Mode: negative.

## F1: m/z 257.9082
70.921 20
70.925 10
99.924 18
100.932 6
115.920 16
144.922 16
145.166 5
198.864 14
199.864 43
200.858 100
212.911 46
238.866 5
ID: Likely inorganic or metal-containing ion. Eluted at 2445 s. CE 21.5.

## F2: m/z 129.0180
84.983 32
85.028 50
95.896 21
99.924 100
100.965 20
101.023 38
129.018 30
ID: Likely inorganic or metal-containing ion. The spectrum may be mixed. Eluted at 2446 s. CE 21.5.

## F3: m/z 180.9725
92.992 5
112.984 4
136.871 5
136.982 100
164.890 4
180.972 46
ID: Likely inorganic or metal-containing ion. Eluted at 2445 s. CE 21.5.

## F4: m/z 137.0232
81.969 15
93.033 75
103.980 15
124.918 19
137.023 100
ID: Likely inorganic or metal-containing ion. This scan alone may not settle the call. The spectrum may be mixed. Eluted at 2444 s. CE 21.5.

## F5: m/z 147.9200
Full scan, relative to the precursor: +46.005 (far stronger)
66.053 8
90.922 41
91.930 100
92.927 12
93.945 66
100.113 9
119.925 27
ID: Likely inorganic or metal-containing ion. Eluted at 2445 s. CE 21.5.

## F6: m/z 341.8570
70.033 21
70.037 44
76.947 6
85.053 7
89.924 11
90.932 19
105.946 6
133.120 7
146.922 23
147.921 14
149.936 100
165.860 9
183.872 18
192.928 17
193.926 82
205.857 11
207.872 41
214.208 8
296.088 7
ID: Likely inorganic or metal-containing ion. Eluted at 2446 s. CE 21.5.

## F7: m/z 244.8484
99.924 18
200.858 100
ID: Likely inorganic or metal-containing ion. This scan alone may not settle the call. Eluted at 2445 s. CE 21.5.

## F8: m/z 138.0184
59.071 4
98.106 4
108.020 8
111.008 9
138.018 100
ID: Likely inorganic or metal-containing ion. This scan alone may not settle the call. Eluted at 2446 s. CE 21.5.

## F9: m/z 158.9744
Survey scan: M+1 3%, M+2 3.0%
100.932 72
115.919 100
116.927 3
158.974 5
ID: Likely inorganic or metal-containing ion. Eluted at 2447 s. CE 21.5.

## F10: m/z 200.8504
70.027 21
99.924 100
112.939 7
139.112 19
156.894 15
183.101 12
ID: Likely inorganic or metal-containing ion. This scan alone may not settle the call. The spectrum may be mixed. Eluted at 2445 s. CE 21.5.

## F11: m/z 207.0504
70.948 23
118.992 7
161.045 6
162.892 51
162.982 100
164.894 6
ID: Likely inorganic or metal-containing ion. The spectrum may be mixed. Eluted at 2447 s. CE 21.5.

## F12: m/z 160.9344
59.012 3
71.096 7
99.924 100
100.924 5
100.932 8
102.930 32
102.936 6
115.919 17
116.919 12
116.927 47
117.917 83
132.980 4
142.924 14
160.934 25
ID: Likely inorganic or metal-containing ion. The spectrum may be mixed. Eluted at 2445 s. CE 21.5.

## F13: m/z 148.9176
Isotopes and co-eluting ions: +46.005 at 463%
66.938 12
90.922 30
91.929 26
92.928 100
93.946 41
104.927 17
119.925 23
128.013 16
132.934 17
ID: Likely inorganic or metal-containing ion. Eluted at 2446 s. CE 21.5.

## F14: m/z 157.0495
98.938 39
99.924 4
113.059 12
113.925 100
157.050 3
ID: Likely inorganic or metal-containing ion. The spectrum may be mixed. Eluted at 2445 s. CE 21.5.

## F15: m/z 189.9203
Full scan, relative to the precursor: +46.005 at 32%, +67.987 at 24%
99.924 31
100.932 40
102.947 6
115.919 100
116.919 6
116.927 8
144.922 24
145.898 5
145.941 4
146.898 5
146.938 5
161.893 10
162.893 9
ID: Likely inorganic or metal-containing ion. Eluted at 2445 s. CE 21.5.

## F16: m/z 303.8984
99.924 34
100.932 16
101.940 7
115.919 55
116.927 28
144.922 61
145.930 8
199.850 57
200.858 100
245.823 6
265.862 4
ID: Likely inorganic or metal-containing ion. Eluted at 2444 s. CE 21.5.

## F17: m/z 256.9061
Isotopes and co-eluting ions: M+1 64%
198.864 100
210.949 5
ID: Likely inorganic or metal-containing ion. This scan alone may not settle the call. Eluted at 2446 s. CE 21.5.

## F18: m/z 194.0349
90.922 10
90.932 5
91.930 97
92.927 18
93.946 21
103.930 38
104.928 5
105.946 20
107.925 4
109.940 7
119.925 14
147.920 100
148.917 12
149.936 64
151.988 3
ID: Likely inorganic or metal-containing ion. The spectrum may be mixed. Eluted at 2446 s. CE 21.5.

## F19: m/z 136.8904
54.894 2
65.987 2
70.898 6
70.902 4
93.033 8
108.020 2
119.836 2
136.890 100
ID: Likely inorganic or metal-containing ion. This scan alone may not settle the call. Eluted at 2447 s. CE 21.5.

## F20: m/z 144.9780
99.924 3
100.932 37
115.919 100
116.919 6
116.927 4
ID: Likely inorganic or metal-containing ion. The spectrum may be mixed. Eluted at 2444 s. CE 21.5.

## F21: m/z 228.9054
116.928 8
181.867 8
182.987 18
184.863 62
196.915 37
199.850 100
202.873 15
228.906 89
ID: Likely inorganic or metal-containing ion. The spectrum may be mixed. Eluted at 2444 s. CE 21.5.

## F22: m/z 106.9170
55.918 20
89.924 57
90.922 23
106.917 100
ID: Likely inorganic or metal-containing ion. This scan alone may not settle the call. Eluted at 2447 s. CE 21.5.

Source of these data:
Organism: Solanum lycopersicum
Instrument: Thermo Q Exactive Plus Orbitrap
This injection: extract: isopropanol/chloroform/methanol lipid extraction; treatment: hypoxia (48 h waterlogging); strain: Moneymaker; method: C30 reversed phase, negative mode; material: roots; chromatography: Reversed phase; Thermo Accucore C30 (150 x 2.1mm,2.6um)
Data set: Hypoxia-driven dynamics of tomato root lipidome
